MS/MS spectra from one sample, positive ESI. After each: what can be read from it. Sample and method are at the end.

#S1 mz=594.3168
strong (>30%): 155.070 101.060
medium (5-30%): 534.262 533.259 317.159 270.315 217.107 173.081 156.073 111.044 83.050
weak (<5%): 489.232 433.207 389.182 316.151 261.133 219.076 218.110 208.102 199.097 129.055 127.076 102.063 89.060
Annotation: Small ions: 101.060 C5H9O2+, 83.050 C5H7O+. No confident formula. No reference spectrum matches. RT 336 s.

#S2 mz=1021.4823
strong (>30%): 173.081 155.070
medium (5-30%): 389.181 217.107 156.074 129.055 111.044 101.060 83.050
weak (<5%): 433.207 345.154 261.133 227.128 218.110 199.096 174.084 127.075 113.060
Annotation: Small ions: 101.060 C5H9O2+, 83.050 C5H7O+. No confident formula. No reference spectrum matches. RT 373 s.

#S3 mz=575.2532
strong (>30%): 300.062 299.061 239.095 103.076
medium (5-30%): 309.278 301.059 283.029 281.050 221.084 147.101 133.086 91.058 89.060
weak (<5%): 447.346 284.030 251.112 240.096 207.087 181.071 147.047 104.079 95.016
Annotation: Small ions: 103.076 C5H11O2+, 89.060 C4H9O2+. No confident formula. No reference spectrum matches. RT 473 s.

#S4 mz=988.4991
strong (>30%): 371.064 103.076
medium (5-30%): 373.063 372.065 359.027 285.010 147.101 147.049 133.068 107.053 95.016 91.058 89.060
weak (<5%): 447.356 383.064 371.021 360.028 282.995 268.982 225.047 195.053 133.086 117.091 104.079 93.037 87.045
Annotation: Small ions: 103.076 C5H11O2+, 89.060 C4H9O2+. No confident formula. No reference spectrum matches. RT 483 s.

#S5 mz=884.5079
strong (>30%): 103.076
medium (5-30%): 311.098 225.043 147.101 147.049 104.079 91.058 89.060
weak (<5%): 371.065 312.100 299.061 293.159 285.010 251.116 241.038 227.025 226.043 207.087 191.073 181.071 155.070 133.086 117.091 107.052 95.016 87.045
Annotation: Small ions: 103.076 C5H11O2+, 89.060 C4H9O2+. No confident formula. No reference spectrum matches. RT 491 s.

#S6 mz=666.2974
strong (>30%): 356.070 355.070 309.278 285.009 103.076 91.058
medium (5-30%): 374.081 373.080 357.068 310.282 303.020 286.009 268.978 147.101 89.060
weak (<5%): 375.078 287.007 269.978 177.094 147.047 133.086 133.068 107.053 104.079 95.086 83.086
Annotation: Small ions: 103.076 C5H11O2+, 89.060 C4H9O2+. No confident formula. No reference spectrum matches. RT 524 s.

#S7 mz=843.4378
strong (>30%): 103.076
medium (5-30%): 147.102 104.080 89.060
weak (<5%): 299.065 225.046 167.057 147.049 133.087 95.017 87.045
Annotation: Small ions: 103.076 C5H11O2+, 89.060 C4H9O2+. No confident formula. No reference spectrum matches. RT 644 s.

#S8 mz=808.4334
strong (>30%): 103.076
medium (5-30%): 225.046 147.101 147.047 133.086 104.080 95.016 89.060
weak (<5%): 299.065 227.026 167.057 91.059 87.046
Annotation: Small ions: 103.076 C5H11O2+, 89.060 C4H9O2+. No confident formula. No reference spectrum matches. RT 645 s.

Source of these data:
Source: Homo sapiens
Acquired on: Q Exactive
Preparation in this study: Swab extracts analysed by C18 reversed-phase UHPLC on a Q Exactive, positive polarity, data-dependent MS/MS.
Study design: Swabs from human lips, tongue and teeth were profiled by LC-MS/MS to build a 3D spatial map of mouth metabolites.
Method: C18 RP-UHPLC, Q Exactive, positive mode
Material: mouth swab
Dataset: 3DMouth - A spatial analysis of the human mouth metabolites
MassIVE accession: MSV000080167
